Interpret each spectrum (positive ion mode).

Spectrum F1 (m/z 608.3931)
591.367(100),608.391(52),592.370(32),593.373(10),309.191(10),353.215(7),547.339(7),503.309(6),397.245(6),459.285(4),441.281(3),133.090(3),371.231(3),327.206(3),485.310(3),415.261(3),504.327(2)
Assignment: Ranked ion formulas (unconfirmed): C30H59NO9P+ (96% of fragment height); C32H54N3O8+ (94% of fragment height). Observed at 8.6 min.

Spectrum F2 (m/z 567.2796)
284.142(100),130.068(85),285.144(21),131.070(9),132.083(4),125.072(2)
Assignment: The ion is C32H35N6O4+. Observed at 8.6 min.

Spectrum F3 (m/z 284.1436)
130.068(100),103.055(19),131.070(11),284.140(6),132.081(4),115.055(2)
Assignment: Ranked ion formulas (unconfirmed): C13H22N3O2S+ (86% of fragment height). Low-mass fragments fit 103.055 C8H7+. Observed at 8.7 min.

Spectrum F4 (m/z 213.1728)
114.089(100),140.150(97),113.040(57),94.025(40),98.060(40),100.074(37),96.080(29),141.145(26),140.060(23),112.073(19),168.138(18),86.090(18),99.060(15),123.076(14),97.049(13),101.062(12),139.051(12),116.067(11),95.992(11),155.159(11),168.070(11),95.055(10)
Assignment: No confident match or formula. Observed at 9.3 min.

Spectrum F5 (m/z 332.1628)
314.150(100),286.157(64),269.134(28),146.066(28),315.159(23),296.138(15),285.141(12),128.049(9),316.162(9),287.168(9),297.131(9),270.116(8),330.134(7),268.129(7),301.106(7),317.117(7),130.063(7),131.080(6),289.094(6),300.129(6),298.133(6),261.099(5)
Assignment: Ion C17H22N3O4+, likely [M+H]+ of C17H21N3O4; structure open. Observed at 9.4 min.
Peak formulas, by exact mass: m/z 128.049 C9H6N+ | m/z 268.129 C12H18N3O4+ | m/z 286.157 C16H20N3O2+ | m/z 296.138 C17H18N3O2+ | m/z 314.150 C17H20N3O3+ | m/z 315.159 C17H21N3O3+•

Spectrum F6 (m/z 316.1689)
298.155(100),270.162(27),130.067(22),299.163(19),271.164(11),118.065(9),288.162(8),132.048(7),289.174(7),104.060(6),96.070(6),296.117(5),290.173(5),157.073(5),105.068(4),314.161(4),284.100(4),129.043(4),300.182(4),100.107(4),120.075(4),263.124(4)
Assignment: Ranked ion formulas (unconfirmed): C17H22N3O3+ (48% of fragment height). The first would be C17H21N3O3 as [M+H]+. Under C17H22N3O3+: fragments: 298.155 C17H20N3O2+, 270.162 C16H20N3O+, 118.065 C8H8N+. Precursor loses H2O to 298.155, CH2O2 to 270.162. Observed at 10.6 min.

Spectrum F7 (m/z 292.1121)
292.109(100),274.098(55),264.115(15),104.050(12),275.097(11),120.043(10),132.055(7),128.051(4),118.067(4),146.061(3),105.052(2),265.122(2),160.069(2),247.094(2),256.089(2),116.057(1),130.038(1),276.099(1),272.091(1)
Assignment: Ranked ion formulas (unconfirmed): C17H14N3O2+ (56% of fragment height). Precursor loses CO to 264.115. Low-mass fragments fit 104.050 C7H6N+. Observed at 11.7 min.

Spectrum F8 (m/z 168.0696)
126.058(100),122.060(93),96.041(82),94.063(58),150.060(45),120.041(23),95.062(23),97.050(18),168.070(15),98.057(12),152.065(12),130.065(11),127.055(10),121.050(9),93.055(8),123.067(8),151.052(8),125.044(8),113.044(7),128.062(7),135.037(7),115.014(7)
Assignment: Precursor loses C2H2O to 126.058. Low-mass fragments fit 127.055 C10H7+, 93.055 C3H9O3+. Observed at 12.0 min.

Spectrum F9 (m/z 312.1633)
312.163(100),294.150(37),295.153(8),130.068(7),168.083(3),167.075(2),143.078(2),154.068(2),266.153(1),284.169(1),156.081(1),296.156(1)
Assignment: Ranked ion formulas (unconfirmed): C14H27NNaO3S+ (70% of fragment height). Precursor loses H2O to 294.150. Observed at 12.5 min.

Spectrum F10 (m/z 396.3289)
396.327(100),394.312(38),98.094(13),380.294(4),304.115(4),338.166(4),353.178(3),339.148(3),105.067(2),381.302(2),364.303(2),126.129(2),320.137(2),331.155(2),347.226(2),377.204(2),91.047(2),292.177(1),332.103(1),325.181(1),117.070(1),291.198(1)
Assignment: Ion formula probably C27H42NO+. Observed at 12.7 min.

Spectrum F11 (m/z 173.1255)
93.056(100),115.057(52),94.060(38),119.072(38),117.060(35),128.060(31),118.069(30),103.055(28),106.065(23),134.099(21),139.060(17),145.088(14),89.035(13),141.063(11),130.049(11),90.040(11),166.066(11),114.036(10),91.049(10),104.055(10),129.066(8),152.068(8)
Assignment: No confident match or formula. Observed at 12.8 min.

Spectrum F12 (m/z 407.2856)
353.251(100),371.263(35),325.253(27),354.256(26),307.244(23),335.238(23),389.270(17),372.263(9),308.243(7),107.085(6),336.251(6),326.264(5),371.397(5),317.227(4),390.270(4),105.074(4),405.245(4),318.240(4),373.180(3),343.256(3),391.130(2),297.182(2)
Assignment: Precursor loses H2O to 389.270, 2 H2O to 371.263, 3 H2O to 353.251. Observed at 12.9 min.

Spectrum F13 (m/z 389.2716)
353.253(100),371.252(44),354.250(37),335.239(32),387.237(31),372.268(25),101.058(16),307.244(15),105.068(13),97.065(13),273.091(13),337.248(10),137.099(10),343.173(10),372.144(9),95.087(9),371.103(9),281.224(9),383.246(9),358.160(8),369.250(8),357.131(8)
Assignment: Ion C24H37O4+, likely [M+H]+ of C24H36O4; structure open. Observed at 12.9 min.

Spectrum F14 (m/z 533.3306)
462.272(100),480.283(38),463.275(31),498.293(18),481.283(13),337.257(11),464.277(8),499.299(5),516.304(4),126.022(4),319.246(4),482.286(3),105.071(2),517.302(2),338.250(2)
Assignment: The ion is C26H49N2O7S+. Observed at 13.4 min.

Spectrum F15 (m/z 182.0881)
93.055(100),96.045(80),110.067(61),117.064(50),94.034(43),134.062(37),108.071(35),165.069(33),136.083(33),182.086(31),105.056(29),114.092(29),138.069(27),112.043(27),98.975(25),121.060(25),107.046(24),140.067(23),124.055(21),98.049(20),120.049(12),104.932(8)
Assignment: Unassigned. Observed at 13.8 min.

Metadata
Instrument: micrOTOF-Q II
Preparation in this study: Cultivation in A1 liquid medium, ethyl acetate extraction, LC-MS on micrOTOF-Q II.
Medium: A1 liquid medium
Run type: medium control
Material: culture extract
Extract: ethyl acetate
Project: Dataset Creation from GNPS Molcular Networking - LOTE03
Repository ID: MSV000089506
